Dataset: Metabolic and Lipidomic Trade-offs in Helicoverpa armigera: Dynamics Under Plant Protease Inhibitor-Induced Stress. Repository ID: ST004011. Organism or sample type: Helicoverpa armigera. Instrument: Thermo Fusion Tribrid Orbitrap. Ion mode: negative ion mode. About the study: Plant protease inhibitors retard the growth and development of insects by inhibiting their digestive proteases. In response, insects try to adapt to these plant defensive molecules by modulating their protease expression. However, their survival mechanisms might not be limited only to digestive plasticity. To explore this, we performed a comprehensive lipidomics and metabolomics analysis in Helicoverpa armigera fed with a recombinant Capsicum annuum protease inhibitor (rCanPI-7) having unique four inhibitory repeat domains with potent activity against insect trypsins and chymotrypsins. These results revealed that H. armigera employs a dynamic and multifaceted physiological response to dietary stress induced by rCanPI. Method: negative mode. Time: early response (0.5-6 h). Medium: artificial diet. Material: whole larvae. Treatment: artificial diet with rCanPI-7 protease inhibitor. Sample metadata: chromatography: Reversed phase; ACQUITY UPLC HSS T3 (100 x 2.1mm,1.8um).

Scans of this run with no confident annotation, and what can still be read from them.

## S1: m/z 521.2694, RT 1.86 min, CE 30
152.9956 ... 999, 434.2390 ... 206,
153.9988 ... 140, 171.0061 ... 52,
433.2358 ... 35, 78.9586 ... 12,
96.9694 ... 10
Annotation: Best ion formula, uncertain: C24H43NO9P-. The selected precursor is its M+1 isotope peak.

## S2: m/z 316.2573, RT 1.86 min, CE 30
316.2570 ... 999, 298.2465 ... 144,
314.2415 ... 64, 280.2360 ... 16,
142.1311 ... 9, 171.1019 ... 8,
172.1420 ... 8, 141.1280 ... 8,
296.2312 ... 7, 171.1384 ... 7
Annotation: Ion formula C18H35O4-; adduct and structure open. The selected precursor is its M+1 isotope peak.

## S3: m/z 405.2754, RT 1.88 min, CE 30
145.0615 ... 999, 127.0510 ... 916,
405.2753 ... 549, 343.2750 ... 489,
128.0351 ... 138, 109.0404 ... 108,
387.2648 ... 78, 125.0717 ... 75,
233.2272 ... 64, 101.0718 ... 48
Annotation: Likely the lipid FA 18:3 amide of glutamine (C23H38N2O4, [M-H]-).
Fragment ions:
- m/z 101.0718 C4H9N2O-
- m/z 109.0404 C5H5N2O-
- m/z 125.0717 C6H9N2O-
- m/z 127.0510 C5H7N2O2-
- m/z 128.0351 C5H6NO3-
- m/z 145.0615 C5H9N2O3-
- m/z 233.2272 C17H29- loss of C6H8N2O4
- m/z 343.2750 C22H35N2O- loss of CH2O3
- m/z 387.2648 C23H35N2O3- loss of H2O
- m/z 405.2753 C23H37N2O4- precursor

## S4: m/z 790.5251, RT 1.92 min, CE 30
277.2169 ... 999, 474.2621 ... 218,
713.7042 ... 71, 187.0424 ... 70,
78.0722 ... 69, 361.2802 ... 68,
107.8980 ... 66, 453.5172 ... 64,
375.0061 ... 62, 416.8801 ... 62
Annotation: Best ion formula, uncertain: C41H77NO11P-. This scan alone may not settle the call.
Fragment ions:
- m/z 277.2169 C18H29O2-
- m/z 474.2621 C23H41NO7P-

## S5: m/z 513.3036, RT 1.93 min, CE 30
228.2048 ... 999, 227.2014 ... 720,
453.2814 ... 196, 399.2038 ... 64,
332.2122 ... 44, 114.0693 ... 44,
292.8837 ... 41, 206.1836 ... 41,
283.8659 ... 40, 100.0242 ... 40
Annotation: Ion formula C23H47NO9P-; adduct and structure open. The selected precursor is its M+1 isotope peak.

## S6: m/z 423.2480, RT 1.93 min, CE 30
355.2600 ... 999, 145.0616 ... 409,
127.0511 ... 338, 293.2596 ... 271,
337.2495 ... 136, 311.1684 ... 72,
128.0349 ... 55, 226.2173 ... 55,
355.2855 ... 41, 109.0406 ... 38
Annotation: Likely Gln-C14:0, CCCCCCCCCCCCCC(=O)NC(CCC(N)=O)C(=O)O or a close isomer (C19H36N2O4, [M-H+HCOONa]-). Likely class: Carboxylic acids and derivatives. This ion alone may not settle the call.
Fragment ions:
- m/z 127.0511 C5H7N2O2-
- m/z 128.0349 C5H6NO3-
- m/z 145.0616 C5H9N2O3-
- m/z 226.2173 C14H28NO- loss of C6H8NNaO5
- m/z 293.2596 C18H33N2O- loss of C2H3NaO5
- m/z 337.2495 C19H33N2O3- loss of CH3NaO3
- m/z 355.2600 C19H35N2O4- loss of CHNaO2

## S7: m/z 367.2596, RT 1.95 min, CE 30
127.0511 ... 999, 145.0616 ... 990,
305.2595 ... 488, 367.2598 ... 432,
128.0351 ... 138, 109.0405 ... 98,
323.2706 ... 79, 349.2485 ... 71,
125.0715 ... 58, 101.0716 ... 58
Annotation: Tentatively the lipid FA 15:1 amide of glutamine (C20H36N2O4, [M-H]-).
Fragment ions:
- m/z 101.0716 C4H9N2O-
- m/z 109.0405 C5H5N2O-
- m/z 125.0715 C6H9N2O-
- m/z 127.0511 C5H7N2O2-
- m/z 128.0351 C5H6NO3-
- m/z 145.0616 C5H9N2O3-
- m/z 305.2595 C19H33N2O- loss of CH2O3
- m/z 323.2706 C19H35N2O2- loss of CO2
- m/z 349.2485 C20H33N2O3- loss of H2O
- m/z 367.2598 C20H35N2O4- precursor

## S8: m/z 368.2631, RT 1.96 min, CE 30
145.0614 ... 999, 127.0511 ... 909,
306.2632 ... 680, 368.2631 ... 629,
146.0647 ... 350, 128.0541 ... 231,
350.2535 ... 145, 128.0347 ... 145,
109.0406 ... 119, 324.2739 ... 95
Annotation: Tentatively the lipid FA 15:1 amide of glutamine (C20H36N2O4, [M-H]-). The selected precursor is its M+1 isotope peak.

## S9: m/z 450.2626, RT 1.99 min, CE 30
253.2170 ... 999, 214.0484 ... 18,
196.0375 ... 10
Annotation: Tentatively the lipid LPE 16:1 (C21H42NO7P, [M-H]-).
Fragment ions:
- m/z 253.2170 C16H29O2- loss of C5H12NO5P

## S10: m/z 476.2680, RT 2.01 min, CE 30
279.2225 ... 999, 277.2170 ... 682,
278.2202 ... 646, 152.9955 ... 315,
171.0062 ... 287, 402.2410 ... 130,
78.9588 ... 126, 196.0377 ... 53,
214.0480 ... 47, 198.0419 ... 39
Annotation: Ion formula C23H41NO7P-; adduct and structure open. The selected precursor is its M+2 isotope peak.

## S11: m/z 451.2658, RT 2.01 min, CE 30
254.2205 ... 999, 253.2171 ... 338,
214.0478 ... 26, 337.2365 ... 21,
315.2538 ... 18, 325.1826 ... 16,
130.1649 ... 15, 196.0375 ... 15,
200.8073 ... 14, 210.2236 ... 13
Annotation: Ion formula C21H41NO7P-; adduct and structure open. The selected precursor is its M+1 isotope peak.

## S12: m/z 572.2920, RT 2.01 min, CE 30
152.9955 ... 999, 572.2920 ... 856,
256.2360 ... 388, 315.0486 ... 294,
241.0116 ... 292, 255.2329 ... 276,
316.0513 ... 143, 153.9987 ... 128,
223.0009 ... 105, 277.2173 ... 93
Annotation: Ion formula C25H48O12P-; adduct and structure open. Likely class: Glycerophospholipids. The selected precursor is its M+1 isotope peak.

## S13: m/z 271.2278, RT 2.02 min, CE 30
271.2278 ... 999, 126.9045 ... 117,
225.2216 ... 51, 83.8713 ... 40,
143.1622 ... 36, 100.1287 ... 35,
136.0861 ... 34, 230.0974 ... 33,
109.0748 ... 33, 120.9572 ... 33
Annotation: Best ion formula, uncertain: C16H31O3-.

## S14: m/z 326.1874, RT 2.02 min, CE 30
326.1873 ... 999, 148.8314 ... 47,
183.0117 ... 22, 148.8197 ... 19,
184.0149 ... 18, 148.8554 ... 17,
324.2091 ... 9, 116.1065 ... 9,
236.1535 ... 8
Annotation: Ion formula C18H29O3S-; adduct and structure open. The selected precursor is its M+1 isotope peak.

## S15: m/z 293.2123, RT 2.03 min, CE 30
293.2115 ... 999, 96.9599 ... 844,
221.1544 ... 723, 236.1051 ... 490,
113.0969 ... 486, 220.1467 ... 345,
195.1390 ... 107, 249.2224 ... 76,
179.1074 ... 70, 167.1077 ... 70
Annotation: Ion formula C18H29O3-; adduct and structure open. Likely class: Fatty Acyls.
Fragment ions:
- m/z 113.0969 C7H13O- loss of C11H16O2
- m/z 167.1077 C10H15O2- loss of C8H14O
- m/z 179.1074 C11H15O2- loss of C7H14O
- m/z 195.1390 C12H19O2- loss of C6H10O
- m/z 220.1467 C14H20O2-•
- m/z 221.1544 C14H21O2- loss of C4H8O
- m/z 249.2224 C17H29O- loss of CO2
- m/z 293.2115 C18H29O3- precursor

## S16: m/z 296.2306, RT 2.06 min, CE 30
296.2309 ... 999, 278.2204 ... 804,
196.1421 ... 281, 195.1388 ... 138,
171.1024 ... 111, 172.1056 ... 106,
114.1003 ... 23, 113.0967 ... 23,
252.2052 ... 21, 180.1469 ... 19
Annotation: Best ion formula, uncertain: C18H31O3-. The selected precursor is its M+1 isotope peak.

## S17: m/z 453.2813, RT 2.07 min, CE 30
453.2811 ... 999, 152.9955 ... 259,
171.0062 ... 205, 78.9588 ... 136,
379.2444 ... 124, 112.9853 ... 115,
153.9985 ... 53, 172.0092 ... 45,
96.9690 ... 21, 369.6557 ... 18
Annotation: Ion formula C21H43NO7P-; adduct and structure open. Likely class: Glycerophospholipids. The selected precursor is its M+1 isotope peak.

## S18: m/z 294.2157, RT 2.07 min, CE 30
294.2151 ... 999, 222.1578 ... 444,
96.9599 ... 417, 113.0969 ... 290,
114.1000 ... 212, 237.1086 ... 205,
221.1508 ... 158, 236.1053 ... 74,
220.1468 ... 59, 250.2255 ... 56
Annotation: Ion formula C18H29O3-; adduct and structure open. The selected precursor is its M+1 isotope peak.

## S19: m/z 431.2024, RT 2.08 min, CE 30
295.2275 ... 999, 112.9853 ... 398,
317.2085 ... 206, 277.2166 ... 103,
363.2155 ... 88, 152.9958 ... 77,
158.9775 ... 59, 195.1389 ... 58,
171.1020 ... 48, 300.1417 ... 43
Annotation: Likely magnesium adduct ion: MgC15H36N2O8Cl-.

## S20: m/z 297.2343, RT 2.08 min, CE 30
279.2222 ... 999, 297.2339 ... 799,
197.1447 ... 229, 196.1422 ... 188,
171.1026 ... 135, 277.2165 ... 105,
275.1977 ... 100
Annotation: Best ion formula, uncertain: C18H31O3-. The selected precursor is its M+2 isotope peak. The spectrum may be mixed.

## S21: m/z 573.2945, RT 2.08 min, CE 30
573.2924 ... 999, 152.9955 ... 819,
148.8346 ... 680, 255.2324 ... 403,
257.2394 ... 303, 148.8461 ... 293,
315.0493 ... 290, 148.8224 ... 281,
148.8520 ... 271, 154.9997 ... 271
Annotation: Best ion formula, uncertain: C25H48O12P-. The selected precursor is its M+2 isotope peak.

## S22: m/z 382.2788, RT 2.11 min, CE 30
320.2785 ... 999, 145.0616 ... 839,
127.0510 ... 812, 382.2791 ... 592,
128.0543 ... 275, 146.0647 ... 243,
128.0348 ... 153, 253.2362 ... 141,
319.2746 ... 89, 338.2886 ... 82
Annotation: Ion formula C21H37N2O4-; adduct and structure open. Likely class: Carboxylic acids and derivatives. The selected precursor is its M+1 isotope peak.

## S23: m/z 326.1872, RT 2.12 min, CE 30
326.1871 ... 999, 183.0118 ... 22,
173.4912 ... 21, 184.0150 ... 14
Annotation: Ion formula C18H29O3S-; adduct and structure open. The selected precursor is its M+1 isotope peak.

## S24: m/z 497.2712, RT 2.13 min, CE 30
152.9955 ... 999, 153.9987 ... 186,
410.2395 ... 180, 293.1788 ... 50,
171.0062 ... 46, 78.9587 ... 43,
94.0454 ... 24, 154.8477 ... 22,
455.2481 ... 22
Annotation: Ion formula C22H43NO9P-; adduct and structure open. Likely class: Glycerophospholipids. The selected precursor is its M+1 isotope peak.

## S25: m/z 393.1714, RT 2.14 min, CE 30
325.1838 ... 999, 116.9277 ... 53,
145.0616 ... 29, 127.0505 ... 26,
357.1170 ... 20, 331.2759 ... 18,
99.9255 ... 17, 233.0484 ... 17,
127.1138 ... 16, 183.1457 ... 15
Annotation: Likely formula C18H30O3S ([M-H+HCOONa]-, ion C19H30NaO5S-). Likely class: Benzene and substituted derivatives. This ion alone may not settle the call.
Fragment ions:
- m/z 325.1838 C18H29O3S- loss of CHNaO2

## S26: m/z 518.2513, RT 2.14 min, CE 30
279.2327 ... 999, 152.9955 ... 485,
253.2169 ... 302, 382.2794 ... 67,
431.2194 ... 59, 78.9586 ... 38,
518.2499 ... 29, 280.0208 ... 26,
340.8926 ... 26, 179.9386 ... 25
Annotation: Likely the lipid LPS 18:3 (C24H42NO9P, [M-H]-). The spectrum may be mixed.
Fragment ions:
- m/z 152.9955 C3H6O5P-
- m/z 253.2169 C16H29O2-
- m/z 279.2327 C18H31O2-
- m/z 431.2194 C21H36O7P- loss of C3H5NO2
- m/z 518.2499 C24H41NO9P- precursor

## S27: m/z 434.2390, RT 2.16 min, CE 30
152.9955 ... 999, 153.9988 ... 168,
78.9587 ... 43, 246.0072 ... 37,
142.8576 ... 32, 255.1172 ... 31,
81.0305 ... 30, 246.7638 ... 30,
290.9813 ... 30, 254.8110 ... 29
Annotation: Likely the lipid LPA 18:2 (C21H39O7P, [M-H]-). The selected precursor is its M+1 isotope peak.

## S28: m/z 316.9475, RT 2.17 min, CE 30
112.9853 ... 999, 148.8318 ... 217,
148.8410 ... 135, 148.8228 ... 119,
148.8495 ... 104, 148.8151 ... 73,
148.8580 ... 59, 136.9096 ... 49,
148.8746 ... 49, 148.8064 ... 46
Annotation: Likely inorganic or metal-containing ion.

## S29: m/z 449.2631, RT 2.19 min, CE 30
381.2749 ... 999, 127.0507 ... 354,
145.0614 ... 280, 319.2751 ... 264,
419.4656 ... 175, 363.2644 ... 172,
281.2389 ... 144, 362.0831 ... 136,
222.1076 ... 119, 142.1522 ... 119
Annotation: Unknown.

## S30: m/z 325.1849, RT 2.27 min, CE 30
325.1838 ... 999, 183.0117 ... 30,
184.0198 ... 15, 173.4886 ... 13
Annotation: [M-H]- of C18H30O3S; a weak lead is 4-dodecan-4-ylbenzenesulfonic acid, CCCCCCCCC(CCC)c1ccc(S(=O)(=O)O)cc1 or something close to it. Likely class: Benzene and substituted derivatives.
Fragment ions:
- m/z 183.0117 C8H7O3S- loss of C10H22
- m/z 184.0198 C8H8O3S-•
- m/z 325.1838 C18H29O3S- precursor
Candidates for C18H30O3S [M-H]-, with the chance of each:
- 4-dodecan-2-ylbenzenesulfonic acid, CCCCCCCCCCC(C)c1ccc(S(=O)(=O)O)cc1 0.18
- 4-dodecan-3-ylbenzenesulfonic acid, CCCCCCCCCC(CC)c1ccc(S(=O)(=O)O)cc1 0.12
- 4-dodecan-4-ylbenzenesulfonic acid, CCCCCCCCC(CCC)c1ccc(S(=O)(=O)O)cc1 0.05
- 4-dodecan-5-ylbenzenesulfonic acid, CCCCCCCC(CCCC)c1ccc(S(=O)(=O)O)cc1 0.03
- other 0.62
